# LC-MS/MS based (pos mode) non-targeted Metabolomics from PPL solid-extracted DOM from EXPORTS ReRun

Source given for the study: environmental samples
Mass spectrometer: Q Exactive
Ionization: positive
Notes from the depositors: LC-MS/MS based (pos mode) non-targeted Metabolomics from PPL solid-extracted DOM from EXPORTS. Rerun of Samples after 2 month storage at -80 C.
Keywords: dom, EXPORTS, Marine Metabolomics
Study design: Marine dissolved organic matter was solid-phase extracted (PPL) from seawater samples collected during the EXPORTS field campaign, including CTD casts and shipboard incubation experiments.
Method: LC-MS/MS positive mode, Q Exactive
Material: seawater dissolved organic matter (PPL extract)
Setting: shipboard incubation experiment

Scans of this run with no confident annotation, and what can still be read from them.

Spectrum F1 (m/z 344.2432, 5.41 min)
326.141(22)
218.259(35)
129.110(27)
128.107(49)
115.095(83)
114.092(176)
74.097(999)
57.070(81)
Composition C18H34NO5+; not identified further. A better scan would help confirm this.

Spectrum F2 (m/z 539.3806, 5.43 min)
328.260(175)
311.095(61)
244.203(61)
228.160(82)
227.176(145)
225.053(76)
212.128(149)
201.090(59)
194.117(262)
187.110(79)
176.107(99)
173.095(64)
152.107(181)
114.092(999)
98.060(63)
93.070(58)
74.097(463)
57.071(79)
By mass alone: 152.107 C9H14NO+, 114.092 C6H12NO+, 74.097 C4H12N+. Formula: undetermined. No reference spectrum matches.

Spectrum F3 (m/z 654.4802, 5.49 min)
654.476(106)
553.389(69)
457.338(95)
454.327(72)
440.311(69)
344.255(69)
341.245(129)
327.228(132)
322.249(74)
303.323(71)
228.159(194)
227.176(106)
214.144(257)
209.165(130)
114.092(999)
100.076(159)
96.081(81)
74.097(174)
Assigned ions: 214.144 C11H20NO3+, 114.092 C6H12NO+. Ion formula probably C34H64N5O7+.

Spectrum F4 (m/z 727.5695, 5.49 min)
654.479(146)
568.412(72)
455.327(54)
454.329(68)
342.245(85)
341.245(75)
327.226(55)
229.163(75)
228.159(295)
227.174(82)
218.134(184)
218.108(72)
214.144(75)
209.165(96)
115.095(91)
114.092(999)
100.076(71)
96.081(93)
By mass alone: 114.092 C6H12NO+, 100.076 C5H10NO+, 96.081 C6H10N+. Formula: undetermined. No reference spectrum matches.

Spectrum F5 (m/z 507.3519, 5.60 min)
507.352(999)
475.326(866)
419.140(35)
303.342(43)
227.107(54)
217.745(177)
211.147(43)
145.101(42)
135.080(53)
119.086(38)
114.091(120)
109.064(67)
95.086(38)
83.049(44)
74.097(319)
By mass alone: 114.091 C6H12NO+, 83.049 C5H7O+. Formula: undetermined. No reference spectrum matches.

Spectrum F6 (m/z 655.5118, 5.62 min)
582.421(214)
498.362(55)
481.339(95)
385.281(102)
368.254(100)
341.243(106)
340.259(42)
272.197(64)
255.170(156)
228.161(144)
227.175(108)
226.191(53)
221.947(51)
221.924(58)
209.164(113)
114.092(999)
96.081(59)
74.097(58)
By mass alone: 114.092 C6H12NO+, 96.081 C6H10N+. Formula: undetermined. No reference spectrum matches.

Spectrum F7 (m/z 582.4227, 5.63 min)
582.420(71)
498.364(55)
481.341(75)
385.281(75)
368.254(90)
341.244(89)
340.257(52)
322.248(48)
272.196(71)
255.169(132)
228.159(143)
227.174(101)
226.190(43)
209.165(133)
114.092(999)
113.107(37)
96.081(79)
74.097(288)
Ion formula probably C30H56N5O6+. Another ion of the same compound would help confirm this.

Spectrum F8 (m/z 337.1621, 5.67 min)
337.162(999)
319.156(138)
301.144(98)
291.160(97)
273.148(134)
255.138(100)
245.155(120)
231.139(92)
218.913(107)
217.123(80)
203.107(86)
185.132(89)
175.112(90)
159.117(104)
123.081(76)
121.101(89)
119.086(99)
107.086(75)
Composition C16H26NaO6+; not identified further. Likely class: Phenol ethers. Another ion of the same compound would help confirm this.

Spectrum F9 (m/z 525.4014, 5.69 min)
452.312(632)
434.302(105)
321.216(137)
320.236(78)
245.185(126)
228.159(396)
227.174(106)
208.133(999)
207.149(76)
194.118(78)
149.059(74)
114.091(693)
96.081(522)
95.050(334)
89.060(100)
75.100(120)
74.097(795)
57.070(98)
By mass alone: 114.091 C6H12NO+, 96.081 C6H10N+, 74.097 C4H12N+. Ranked ion formulas (unconfirmed): C28H53N4O5+, score 0.13. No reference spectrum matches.

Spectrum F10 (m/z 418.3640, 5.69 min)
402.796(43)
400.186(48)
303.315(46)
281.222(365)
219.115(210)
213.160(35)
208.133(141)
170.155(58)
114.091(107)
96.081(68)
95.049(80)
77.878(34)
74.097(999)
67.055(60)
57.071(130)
By mass alone: 114.091 C6H12NO+, 95.049 C6H7O+, 74.097 C4H12N+. Ranked ion formulas (unconfirmed): C22H48N3O4+, score 0.28. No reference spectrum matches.

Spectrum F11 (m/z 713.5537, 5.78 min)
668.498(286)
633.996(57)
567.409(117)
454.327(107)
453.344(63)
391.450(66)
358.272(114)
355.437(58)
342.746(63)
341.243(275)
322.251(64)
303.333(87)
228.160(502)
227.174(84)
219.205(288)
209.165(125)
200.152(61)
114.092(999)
Losses from the precursor: C2H7N to 668.498. By mass alone: 114.092 C6H12NO+. Formula: undetermined. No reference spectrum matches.

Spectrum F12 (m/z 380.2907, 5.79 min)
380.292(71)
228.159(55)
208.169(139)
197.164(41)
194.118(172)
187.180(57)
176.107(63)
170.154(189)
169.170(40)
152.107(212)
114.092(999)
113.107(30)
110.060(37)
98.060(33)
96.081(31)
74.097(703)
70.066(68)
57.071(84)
Fragment formulas: 114.092 C6H12NO+, 74.097 C4H12N+. Ion formula probably C21H38N3O3+.

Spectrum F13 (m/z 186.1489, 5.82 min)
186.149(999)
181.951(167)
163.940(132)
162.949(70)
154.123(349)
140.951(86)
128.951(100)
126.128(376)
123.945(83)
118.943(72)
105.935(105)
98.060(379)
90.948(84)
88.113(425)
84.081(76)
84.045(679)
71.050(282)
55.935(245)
Losses from the precursor: CH4O to 154.123, C2H4O2 to 126.128. Ion C10H20NO2+, likely [M+H]+ of C10H19NO2; structure open.

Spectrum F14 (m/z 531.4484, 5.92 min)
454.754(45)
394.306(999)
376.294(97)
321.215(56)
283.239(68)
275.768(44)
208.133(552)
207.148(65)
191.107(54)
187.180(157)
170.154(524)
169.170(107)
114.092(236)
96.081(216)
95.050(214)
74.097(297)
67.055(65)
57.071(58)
By mass alone: 170.154 C10H20NO+, 114.092 C6H12NO+, 74.097 C4H12N+. Formula: undetermined. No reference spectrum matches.

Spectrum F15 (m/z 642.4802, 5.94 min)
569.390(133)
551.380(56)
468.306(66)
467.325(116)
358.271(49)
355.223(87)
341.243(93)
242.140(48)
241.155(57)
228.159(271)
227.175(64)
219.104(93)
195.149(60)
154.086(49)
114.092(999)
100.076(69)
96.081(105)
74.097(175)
By mass alone: 114.092 C6H12NO+, 96.081 C6H10N+, 74.097 C4H12N+. Formula: undetermined. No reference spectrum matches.

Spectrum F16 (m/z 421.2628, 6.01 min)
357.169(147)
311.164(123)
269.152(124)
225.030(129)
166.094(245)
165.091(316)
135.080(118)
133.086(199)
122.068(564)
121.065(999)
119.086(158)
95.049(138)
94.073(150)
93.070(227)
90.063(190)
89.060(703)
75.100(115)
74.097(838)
Ion formula probably C20H38NO8+. Likely class: Phenol ethers. What was isolated is the M+1 isotope of that ion.

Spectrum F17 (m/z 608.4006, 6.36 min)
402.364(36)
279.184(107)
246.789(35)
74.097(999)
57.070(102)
By mass alone: 74.097 C4H12N+, 57.070 C4H9+. Formula: undetermined. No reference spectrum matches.

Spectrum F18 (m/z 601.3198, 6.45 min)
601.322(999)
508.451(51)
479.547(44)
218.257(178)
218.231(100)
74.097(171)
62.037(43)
Composition C28H50NaO12+; not identified further. Another ion of the same compound would help confirm this.

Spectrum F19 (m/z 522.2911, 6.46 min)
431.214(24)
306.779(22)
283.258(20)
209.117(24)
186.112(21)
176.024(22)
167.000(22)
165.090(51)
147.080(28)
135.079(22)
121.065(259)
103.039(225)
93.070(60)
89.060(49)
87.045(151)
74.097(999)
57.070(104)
Fragment formulas: 121.065 C8H9O+, 103.039 C4H7O3+, 74.097 C4H12N+. Ion formula probably C24H44NO11+.
Candidates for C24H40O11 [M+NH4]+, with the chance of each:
- O=C(O)COCCOCCOCCOCCOCCOCCOCCOCCOc1ccccc1: 0.11
- other: 0.89

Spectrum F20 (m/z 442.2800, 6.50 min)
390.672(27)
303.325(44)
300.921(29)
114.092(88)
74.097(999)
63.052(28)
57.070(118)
Ion formula probably C23H40NO7+.

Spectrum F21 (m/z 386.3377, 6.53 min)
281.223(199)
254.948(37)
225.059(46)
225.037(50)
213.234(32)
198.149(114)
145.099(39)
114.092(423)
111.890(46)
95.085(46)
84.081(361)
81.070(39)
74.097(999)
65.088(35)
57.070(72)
Ranked ion formulas (unconfirmed): C21H44N3O3+, score 0.69. The first would be C21H43N3O3 as [M+H]+. If C21H44N3O3+: fragment formulas: 198.149 C11H20NO2+, 114.092 C6H12NO+, 84.081 C5H10N+, 74.097 C4H12N+. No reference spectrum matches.

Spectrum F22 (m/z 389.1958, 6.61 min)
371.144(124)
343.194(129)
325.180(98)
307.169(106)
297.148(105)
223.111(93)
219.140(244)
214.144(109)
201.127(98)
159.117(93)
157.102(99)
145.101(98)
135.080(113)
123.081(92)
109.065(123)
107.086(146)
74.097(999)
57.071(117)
Composition C22H29O6+; not identified further. Some main peaks are unassigned, so the spectrum may be mixed.

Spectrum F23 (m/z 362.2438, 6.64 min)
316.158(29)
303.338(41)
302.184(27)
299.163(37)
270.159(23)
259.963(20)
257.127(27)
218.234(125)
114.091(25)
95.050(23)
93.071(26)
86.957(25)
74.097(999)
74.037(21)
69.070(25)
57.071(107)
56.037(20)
By mass alone: 74.097 C4H12N+. Ranked ion formulas (unconfirmed): C20H32N3O3+, score 0.33. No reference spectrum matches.

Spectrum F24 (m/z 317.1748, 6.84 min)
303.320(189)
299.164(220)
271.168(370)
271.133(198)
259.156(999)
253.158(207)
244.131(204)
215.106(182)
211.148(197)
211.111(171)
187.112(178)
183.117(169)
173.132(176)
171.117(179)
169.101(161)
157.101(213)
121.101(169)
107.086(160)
Losses from the precursor: C2H6O to 271.133, CH2O2 + H2O to 253.158, C6H10O4 to 171.117. Ion C19H25O4+, likely [M+H]+ of C19H24O4; structure open.

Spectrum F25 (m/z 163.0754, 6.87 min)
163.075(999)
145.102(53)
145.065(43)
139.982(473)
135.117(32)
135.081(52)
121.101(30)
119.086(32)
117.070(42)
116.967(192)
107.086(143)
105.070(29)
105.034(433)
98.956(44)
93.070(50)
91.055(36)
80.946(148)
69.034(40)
Losses from the precursor: CO to 135.081. Composition C10H11O2+; not identified further. A better scan would help confirm this.
